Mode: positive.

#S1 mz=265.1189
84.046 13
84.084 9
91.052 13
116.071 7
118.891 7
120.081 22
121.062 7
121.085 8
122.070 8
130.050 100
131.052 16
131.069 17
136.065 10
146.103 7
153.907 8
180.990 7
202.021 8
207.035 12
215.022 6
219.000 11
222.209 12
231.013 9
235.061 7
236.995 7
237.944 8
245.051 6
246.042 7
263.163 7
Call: [M+H]+ of C13H16N2O4; a weak lead is Phenylacetylglutamine, NC(=O)CCC(NC(=O)Cc1ccccc1)C(=O)O or something close to it. Elutes at 102 s.
Possible structures for C13H16N2O4 [M+H]+ (probability): Phenylacetylglutamine, NC(=O)CCC(NC(=O)Cc1ccccc1)C(=O)O (0.36); not listed (0.64)
Peak formulas, by exact mass: m/z 84.046 C4H6NO+; m/z 116.071 C5H10NO2+; m/z 120.081 C8H10N+; m/z 121.062 C3H9N2O3+; m/z 130.050 C5H8NO3+; m/z 131.069 C6H11O3+

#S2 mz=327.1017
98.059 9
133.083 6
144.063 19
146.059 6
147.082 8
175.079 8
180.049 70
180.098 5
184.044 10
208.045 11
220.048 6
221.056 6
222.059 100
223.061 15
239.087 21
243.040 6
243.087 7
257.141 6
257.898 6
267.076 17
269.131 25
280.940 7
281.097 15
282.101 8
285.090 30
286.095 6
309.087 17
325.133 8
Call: Neutral losses: C2H2O to 285.090, CH2O2 to 281.097. Elutes at 125 s.

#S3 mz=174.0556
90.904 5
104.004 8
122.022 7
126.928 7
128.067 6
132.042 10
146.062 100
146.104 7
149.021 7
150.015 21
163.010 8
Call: Composition C10H8NO2+; not identified further. A better scan would help confirm this. Elutes at 129 s.
Possible structures (probability): (2-oxo-2,3-dihydro-1H-indol-3-yl)acetic acid, O=C(O)CC1C(O)=Nc2ccccc21 as [M+H-H2O]+ (0.23); N-Phenylmaleimide, O=C1C=CC(=O)N1c1ccccc1 as [M+H]+ (0.04); not listed (0.73)
Peak formulas, by exact mass: m/z 146.062 C9H8NO+ (loss of CO)

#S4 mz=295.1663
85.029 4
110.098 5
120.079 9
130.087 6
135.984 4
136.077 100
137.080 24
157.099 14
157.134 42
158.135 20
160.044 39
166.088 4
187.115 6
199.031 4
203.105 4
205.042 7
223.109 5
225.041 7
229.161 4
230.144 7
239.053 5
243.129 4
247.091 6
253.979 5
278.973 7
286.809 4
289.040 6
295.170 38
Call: Likely formula C15H22N2O4 ([M+H]+, ion C15H23N2O4+). Elutes at 114 s.
Peak formulas, by exact mass: m/z 85.029 C4H5O2+; m/z 110.098 C7H12N+; m/z 130.087 C6H12NO2+; m/z 136.077 C8H10NO+; m/z 157.099 C7H13N2O2+; m/z 157.134 C8H17N2O+; m/z 203.105 C13H15O2+ (loss of C2H8N2O2); m/z 223.109 C11H15N2O3+ (loss of C4H8O)

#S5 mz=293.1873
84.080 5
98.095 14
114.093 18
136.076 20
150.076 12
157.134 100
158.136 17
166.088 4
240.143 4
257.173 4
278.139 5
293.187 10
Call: Likely formula C16H24N2O3 ([M+H]+, ion C16H25N2O3+). Elutes at 110 s.
Peak formulas, by exact mass: m/z 84.080 C5H10N+; m/z 114.093 C6H12NO+; m/z 136.076 C8H10NO+; m/z 157.134 C8H17N2O+; m/z 166.088 C9H12NO2+; m/z 293.187 C16H25N2O3+ (precursor)

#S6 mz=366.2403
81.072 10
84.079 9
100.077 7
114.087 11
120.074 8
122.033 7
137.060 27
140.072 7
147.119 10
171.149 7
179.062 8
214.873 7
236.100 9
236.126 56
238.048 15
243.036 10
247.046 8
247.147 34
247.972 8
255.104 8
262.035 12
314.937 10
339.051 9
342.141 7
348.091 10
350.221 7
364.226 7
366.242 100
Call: Composition C19H32N3O4+; not identified further. A better scan would help confirm this. Elutes at 110 s.

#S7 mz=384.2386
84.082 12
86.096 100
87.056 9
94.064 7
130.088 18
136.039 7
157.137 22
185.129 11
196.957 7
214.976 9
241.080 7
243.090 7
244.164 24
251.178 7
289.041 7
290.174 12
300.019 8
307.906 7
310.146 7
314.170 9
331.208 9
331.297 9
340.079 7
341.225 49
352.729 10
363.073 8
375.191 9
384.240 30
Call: Small ions: 87.056 C3H7N2O+, 86.096 C5H12N+, 84.082 C5H10N+. Elutes at 127 s.

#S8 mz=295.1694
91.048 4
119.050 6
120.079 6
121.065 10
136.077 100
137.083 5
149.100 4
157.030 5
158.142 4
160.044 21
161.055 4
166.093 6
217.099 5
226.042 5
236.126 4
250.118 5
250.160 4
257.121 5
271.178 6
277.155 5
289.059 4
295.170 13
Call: Tentative formulas, best first: C12H27N2O4S+ 0.15. Elutes at 115 s.

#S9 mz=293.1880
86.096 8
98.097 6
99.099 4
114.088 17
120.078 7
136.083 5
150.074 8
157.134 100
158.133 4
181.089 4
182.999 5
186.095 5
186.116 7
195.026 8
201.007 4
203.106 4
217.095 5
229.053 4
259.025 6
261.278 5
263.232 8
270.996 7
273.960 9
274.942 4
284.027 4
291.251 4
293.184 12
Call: Likely formula C16H24N2O3 ([M+H]+, ion C16H25N2O3+). A better scan would help confirm this. Elutes at 107 s.
Peak formulas, by exact mass: m/z 86.096 C5H12N+; m/z 98.097 C6H12N+; m/z 157.134 C8H17N2O+; m/z 203.106 C13H15O2+ (loss of C3H10N2O); m/z 293.184 C16H25N2O3+ (precursor)

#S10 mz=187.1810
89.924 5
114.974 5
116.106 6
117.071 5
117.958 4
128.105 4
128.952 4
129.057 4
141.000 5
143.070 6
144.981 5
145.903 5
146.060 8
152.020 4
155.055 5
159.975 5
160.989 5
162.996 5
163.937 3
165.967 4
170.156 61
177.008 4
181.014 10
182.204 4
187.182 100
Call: Likely formula C10H22N2O ([M+H]+, ion C10H23N2O+). Elutes at 108 s.
Peak formulas, by exact mass: m/z 116.106 C6H14NO+ (loss of C4H9N); m/z 170.156 C10H20NO+ (loss of NH3); m/z 187.182 C10H23N2O+ (precursor)

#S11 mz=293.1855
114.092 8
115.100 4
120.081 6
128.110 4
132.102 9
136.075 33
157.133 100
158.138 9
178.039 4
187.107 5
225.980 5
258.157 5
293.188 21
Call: Likely formula C16H24N2O3 ([M+H]+, ion C16H25N2O3+). A better scan would help confirm this. Elutes at 112 s.
Peak formulas, by exact mass: m/z 114.092 C6H12NO+; m/z 120.081 C8H10N+; m/z 132.102 C6H14NO2+; m/z 136.075 C8H10NO+; m/z 157.133 C8H17N2O+; m/z 187.107 C8H15N2O3+; m/z 293.188 C16H25N2O3+ (precursor)

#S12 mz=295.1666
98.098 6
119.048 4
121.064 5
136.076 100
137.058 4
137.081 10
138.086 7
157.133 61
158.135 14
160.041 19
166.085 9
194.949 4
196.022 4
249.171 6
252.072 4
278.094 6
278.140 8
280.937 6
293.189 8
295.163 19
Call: [M+H]+ of C15H22N2O4; a weak lead is H-Tyr-Ile-OH, CCC(C)C(NC(=O)C(N)Cc1ccc(O)cc1)C(=O)O or something close to it. Elutes at 113 s.
Possible structures for C15H22N2O4 [M+H]+ (probability): H-Tyr-Ile-OH, CCC(C)C(NC(=O)C(N)Cc1ccc(O)cc1)C(=O)O (0.09); H-Tyr-Leu-OH, CC(C)CC(NC(=O)C(N)Cc1ccc(O)cc1)C(=O)O (0.03); not listed (0.88)
Peak formulas, by exact mass: m/z 98.098 C6H12N+; m/z 119.048 C8H7O+; m/z 121.064 C8H9O+; m/z 136.076 C8H10NO+; m/z 157.133 C8H17N2O+; m/z 166.085 C9H12NO2+; m/z 278.140 C15H20NO4+ (loss of NH3); m/z 295.163 C15H23N2O4+ (precursor)

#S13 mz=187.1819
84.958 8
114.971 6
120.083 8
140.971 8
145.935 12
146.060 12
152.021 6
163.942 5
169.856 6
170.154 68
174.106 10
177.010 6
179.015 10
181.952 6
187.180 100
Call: Composition C10H23N2O+; not identified further. A better scan would help confirm this. Elutes at 109 s.

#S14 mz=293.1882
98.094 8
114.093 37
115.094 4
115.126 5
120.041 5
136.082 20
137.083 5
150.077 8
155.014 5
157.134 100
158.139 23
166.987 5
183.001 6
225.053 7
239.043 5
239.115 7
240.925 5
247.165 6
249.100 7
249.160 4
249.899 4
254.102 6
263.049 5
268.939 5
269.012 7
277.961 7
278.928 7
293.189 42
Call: Likely formula C16H24N2O3 ([M+H]+, ion C16H25N2O3+). A better scan would help confirm this. Elutes at 111 s.
Peak formulas, by exact mass: m/z 157.134 C8H17N2O+; m/z 249.160 C14H21N2O2+ (loss of C2H4O); m/z 293.189 C16H25N2O3+ (precursor)

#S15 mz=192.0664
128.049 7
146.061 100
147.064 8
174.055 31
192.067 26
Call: [M+H]+ of C10H9NO3, probably (2-oxo-2,3-dihydro-1H-indol-3-yl)acetic acid, O=C(O)CC1C(O)=Nc2ccccc21. Class: Indoles and derivatives. Elutes at 129 s.
Possible structures for C10H9NO3 [M+H]+ (probability): (2-oxo-2,3-dihydro-1H-indol-3-yl)acetic acid, O=C(O)CC1C(O)=Nc2ccccc21 (0.78); 4-hydroxy-1,2-dihydroquinoline-2-carboxylic acid, O=C(O)C1C=C(O)c2ccccc2N1 (0.03); not listed (0.19)
Peak formulas, by exact mass: m/z 128.049 C9H6N+ (loss of CH2O2 + H2O); m/z 146.061 C9H8NO+ (loss of CH2O2); m/z 174.055 C10H8NO2+ (loss of H2O); m/z 192.067 C10H10NO3+ (precursor)

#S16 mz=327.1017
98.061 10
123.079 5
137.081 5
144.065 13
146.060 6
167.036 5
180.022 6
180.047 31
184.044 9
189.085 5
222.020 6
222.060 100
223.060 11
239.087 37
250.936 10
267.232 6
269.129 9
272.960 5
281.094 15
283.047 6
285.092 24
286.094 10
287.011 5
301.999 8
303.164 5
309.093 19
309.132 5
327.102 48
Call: Neutral losses: H2O to 309.093, C2H2O to 285.092, CH2O2 to 281.094. Tentative formulas, best first: C14H19N2O5S+ 0.73. Top candidate: [M+H]+ of C14H18N2O5S. Assuming C14H19N2O5S+: fragments: 309.093 C14H17N2O4S+, 285.092 C12H17N2O4S+, 281.094 C13H17N2O3S+, 239.087 C11H15N2O2S+, 222.060 C11H12NO2S+, 184.044 C8H10NO2S+, 180.047 C9H10NOS+, 167.036 C5H11O4S+, 146.060 C9H8NO+, 144.065 C6H10NO3+, 137.081 C5H13O4+, 98.061 C5H8NO+. Elutes at 123 s.

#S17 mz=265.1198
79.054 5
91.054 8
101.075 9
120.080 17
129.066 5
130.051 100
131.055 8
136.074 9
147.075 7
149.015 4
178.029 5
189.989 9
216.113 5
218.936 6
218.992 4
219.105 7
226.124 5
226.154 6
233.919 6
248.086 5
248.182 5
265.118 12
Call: Tentatively Phenylacetylglutamine, NC(=O)CCC(NC(=O)Cc1ccccc1)C(=O)O (C13H16N2O4, [M+H]+). Elutes at 103 s.
Possible structures for C13H16N2O4 [M+H]+ (probability): Phenylacetylglutamine, NC(=O)CCC(NC(=O)Cc1ccccc1)C(=O)O (0.56); not listed (0.44)
Peak formulas, by exact mass: m/z 79.054 C6H7+; m/z 91.054 C7H7+; m/z 120.080 C8H10N+; m/z 129.066 C5H9N2O2+; m/z 130.051 C5H8NO3+; m/z 265.118 C13H17N2O4+ (precursor)

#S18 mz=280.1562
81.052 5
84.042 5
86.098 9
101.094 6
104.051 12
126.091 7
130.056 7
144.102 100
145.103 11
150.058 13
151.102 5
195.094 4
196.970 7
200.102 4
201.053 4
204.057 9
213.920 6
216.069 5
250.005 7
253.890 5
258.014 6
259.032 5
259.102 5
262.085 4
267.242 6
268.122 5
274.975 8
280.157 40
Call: Best ion formula, uncertain: C15H22NO4+. A better scan would help confirm this. Elutes at 118 s.
Possible structures for C15H22NO4 [M]+ (probability): Feruloylcholine, COc1cc(C=CC(=O)OCC[N+](C)(C)C)ccc1O (0.20); COc1ccc(C=CC(=O)OCC[N+](C)(C)C)cc1O (0.15); not listed (0.65)
Peak formulas, by exact mass: m/z 86.098 C5H12N+; m/z 104.051 C7H6N+; m/z 126.091 C7H12NO+; m/z 144.102 C7H14NO2+; m/z 280.157 C15H22NO4+ (precursor)

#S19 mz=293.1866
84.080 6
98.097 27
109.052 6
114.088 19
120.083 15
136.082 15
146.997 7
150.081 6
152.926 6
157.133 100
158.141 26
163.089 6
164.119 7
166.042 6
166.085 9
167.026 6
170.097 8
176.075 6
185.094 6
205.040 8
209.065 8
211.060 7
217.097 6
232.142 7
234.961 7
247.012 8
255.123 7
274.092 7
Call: Best ion formula, uncertain: C16H25N2O3+. Elutes at 108 s.
Possible structures for C16H24N2O3 [M+H]+ (probability): COc1cc(CNC(=O)CCN2CCCCC2)ccc1O (0.13); not listed (0.87)
Peak formulas, by exact mass: m/z 84.080 C5H10N+; m/z 98.097 C6H12N+; m/z 157.133 C8H17N2O+; m/z 166.085 C9H12NO2+; m/z 185.094 C8H13N2O3+

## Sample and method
Sample origin: Homo sapiens
Mass spectrometer: impact
Material: feces
Extract: ethanol-water (9:1)
Clinical group: healthy
Time: day 6
Method: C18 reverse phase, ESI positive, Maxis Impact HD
Project: Malawi Legume Study
Repository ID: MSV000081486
